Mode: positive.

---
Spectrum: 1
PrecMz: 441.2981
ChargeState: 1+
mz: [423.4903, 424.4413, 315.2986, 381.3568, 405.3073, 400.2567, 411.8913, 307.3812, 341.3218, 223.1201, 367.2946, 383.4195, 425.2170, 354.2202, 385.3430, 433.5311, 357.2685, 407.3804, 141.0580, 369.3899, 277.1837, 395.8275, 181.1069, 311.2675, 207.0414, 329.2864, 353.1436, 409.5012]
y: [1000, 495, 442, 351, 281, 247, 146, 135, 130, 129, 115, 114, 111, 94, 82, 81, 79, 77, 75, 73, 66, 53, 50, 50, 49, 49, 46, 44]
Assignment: Best ion formula, uncertain: C26H42NaO4+. Another ion of the same compound would help confirm this. tR 2470 s.

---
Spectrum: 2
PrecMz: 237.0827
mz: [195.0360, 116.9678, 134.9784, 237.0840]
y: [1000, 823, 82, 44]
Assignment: Probably not a sample metabolite as such: calcium adduct ion, CaC8H21O3S+. Confidence 0.93. tR 2719 s.

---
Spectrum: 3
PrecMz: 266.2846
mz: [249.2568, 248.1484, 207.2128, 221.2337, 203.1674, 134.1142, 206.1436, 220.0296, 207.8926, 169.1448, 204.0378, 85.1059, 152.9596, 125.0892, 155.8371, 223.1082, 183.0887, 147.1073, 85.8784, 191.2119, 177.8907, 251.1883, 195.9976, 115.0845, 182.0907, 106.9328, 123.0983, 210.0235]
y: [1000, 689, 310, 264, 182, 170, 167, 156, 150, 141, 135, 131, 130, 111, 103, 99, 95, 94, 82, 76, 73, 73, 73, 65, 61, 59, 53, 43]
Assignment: Best ion formula, uncertain: C18H36N+. Some main peaks are unassigned, so the spectrum may be mixed. tR 2461 s.

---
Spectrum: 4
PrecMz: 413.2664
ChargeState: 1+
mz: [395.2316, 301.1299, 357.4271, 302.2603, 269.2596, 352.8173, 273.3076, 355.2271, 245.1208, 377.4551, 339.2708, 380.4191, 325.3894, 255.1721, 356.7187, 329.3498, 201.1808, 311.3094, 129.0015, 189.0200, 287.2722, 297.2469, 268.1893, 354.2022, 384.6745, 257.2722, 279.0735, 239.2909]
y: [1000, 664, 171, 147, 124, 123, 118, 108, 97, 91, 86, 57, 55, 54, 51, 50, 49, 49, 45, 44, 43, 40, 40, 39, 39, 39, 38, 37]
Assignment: Best ion formula, uncertain: C24H38NaO4+. A better scan would help confirm this. tR 2310 s.

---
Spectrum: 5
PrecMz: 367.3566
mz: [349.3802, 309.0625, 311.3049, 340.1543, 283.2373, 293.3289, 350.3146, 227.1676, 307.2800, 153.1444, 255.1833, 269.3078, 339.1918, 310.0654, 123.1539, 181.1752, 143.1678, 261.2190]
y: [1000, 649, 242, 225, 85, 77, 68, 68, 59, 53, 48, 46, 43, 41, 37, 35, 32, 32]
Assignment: Best ion formula, uncertain: C24H47O2+. Some main peaks are unassigned, so the spectrum may be mixed. tR 2521 s.

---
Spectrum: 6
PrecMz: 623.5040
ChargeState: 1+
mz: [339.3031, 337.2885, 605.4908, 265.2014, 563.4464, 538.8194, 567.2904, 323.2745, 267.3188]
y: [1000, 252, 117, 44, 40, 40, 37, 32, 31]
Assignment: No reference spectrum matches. Formula candidates: C41H67O4+, score 0.90. The first would be C41H66O4 as [M+H]+. Under C41H67O4+: assigned ions: 605.4908 C41H65O3+, 563.4464 C38H59O3+, 339.3031 C25H39+, 337.2885 C25H37+. tR 2468 s.

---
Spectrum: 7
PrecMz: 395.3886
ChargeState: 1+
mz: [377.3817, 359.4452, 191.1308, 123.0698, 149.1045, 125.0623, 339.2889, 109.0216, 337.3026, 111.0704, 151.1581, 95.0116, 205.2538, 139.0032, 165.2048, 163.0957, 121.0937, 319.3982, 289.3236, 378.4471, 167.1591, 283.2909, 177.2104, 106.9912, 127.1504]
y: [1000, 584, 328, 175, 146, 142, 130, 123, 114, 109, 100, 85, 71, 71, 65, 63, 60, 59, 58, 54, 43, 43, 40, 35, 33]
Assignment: The ion is C26H51O2+. A better scan would help confirm this. Some main peaks are unassigned, so the spectrum may be mixed. tR 2667 s.

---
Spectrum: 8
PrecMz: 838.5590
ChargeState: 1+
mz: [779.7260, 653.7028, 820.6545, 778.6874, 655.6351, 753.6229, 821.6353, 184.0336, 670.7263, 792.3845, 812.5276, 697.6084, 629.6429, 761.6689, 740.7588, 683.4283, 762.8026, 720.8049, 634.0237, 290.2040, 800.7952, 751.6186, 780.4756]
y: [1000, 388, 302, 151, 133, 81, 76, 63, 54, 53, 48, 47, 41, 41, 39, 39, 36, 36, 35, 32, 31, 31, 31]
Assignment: Best ion formula, uncertain: C46H81NO10P+. Another ion of the same compound would help confirm this. Some main peaks are unassigned, so the spectrum may be mixed. tR 2582 s.

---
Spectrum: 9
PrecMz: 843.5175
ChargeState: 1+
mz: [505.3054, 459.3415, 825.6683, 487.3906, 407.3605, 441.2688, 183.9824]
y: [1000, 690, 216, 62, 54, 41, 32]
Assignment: Likely formula C46H77O10P ([M+Na]+, ion C46H77NaO10P+). A better scan would help confirm this. Confidence 0.91. tR 2595 s.

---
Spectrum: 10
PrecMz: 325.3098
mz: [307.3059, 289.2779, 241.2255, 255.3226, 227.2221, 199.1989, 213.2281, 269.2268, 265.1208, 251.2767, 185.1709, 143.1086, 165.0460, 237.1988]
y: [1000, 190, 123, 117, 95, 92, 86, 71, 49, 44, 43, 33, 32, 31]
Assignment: The ion is C21H41O2+. A better scan would help confirm this. Some main peaks are unassigned, so the spectrum may be mixed. tR 2465 s.

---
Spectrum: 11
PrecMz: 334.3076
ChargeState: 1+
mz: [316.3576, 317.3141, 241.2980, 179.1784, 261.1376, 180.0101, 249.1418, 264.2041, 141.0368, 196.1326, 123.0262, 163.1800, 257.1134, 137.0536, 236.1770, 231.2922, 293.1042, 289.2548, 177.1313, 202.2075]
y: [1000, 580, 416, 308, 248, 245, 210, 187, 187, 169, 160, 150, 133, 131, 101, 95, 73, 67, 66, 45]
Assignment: Best ion formula, uncertain: C20H41NNaO+. Another ion of the same compound would help confirm this. tR 2392 s.

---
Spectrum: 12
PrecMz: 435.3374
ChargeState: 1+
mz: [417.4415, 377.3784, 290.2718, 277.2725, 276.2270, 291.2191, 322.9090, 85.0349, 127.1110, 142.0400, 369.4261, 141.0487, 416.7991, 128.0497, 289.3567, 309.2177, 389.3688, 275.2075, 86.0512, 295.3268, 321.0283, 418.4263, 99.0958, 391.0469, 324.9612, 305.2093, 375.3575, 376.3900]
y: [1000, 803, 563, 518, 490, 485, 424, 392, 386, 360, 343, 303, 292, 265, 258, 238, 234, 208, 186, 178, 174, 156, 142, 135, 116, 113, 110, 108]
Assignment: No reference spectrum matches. Formula: undetermined. By mass alone: 128.0497 C9H6N+. tR 2622 s.

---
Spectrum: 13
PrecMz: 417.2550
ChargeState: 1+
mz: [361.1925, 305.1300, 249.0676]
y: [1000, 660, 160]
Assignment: Likely formula C25H37O3P ([M+H]+, ion C25H38O3P+). Confidence 0.90. tR 2271 s.
Chance of each structure for C25H37O3P [M+H]+: CC(C)(C)c1ccc(OP(C)(=O)Oc2ccc(C(C)(C)C)cc2C(C)(C)C)cc1 (in silico) (0.08); Cc1ccc(OP(O)Oc2ccc(C(C)(C)C)cc2C(C)(C)C)c(C(C)(C)C)c1 (0.05); Cc1cc(C(C)(C)C)ccc1OP(O)Oc1ccc(C(C)(C)C)cc1C(C)(C)C (0.04); none of these (0.83)
Assigned peaks: 249.0676 C13H14O3P+ loss of C12H24; 305.1300 C17H22O3P+ loss of C8H16; 361.1925 C21H30O3P+ loss of C4H8

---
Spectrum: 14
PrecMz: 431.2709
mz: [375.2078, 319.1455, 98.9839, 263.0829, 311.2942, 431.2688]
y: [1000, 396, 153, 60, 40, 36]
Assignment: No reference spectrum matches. Formula candidates: C26H40O3P+, score 0.12. Mass differences fit C4H8 to 375.2078. tR 2486 s.

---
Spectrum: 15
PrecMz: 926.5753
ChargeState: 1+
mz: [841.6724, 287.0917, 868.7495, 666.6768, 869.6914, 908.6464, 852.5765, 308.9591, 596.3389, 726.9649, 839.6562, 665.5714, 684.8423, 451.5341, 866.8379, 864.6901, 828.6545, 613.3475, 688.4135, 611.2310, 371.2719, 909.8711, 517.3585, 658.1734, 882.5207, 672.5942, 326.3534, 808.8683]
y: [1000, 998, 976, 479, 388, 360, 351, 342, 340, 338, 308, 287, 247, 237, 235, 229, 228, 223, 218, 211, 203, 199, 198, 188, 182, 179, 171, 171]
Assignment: Best ion formula, uncertain: C49H85NO13P+. Another ion of the same compound would help confirm this. Some main peaks are unassigned, so the spectrum may be mixed. tR 2664 s.

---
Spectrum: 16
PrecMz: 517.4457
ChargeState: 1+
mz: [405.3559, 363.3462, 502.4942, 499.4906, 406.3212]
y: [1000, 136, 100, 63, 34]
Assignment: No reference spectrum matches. Formula candidates: C30H61O6+, score 0.50. The first would be C30H60O6 as [M+H]+. tR 2528 s.

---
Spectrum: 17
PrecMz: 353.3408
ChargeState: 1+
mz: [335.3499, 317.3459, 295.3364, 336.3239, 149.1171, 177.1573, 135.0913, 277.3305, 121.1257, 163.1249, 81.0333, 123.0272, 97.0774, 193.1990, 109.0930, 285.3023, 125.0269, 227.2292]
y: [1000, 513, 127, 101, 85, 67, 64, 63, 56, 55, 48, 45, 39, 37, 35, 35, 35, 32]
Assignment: The ion is C23H45O2+. A better scan would help confirm this. Some main peaks are unassigned, so the spectrum may be mixed. tR 2640 s.

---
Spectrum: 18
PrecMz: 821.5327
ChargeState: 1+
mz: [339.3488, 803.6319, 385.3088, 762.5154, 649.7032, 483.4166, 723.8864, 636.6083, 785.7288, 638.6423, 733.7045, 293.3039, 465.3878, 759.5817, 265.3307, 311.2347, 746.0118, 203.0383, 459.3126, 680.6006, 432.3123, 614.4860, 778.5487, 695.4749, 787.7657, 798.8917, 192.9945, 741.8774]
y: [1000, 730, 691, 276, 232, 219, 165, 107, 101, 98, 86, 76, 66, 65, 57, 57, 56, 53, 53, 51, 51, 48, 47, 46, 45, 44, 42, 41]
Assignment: Best ion formula, uncertain: C46H78O10P+. Another ion of the same compound would help confirm this. Some main peaks are unassigned, so the spectrum may be mixed. tR 2538 s.

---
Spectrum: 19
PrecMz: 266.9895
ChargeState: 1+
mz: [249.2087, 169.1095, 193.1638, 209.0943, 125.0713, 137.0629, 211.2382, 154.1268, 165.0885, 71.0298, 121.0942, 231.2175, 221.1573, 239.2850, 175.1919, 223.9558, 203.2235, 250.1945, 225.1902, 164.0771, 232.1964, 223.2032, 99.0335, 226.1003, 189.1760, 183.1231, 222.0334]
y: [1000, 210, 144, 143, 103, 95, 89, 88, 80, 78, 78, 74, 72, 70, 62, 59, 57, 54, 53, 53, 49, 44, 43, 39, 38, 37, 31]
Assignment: Likely inorganic or metal-containing ion. A better scan would help confirm this. Confidence 0.78. tR 2245 s.

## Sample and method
Species: Homo sapiens
MS platform: LTQ Orbitrap Velos
Run details: time: 24 h; treatment: icMERS-CoV infection; material: primary lung fibroblasts; method: lipidomics LC-MS/MS, positive mode, HSS T3, LTQ Orbitrap Velos
Study: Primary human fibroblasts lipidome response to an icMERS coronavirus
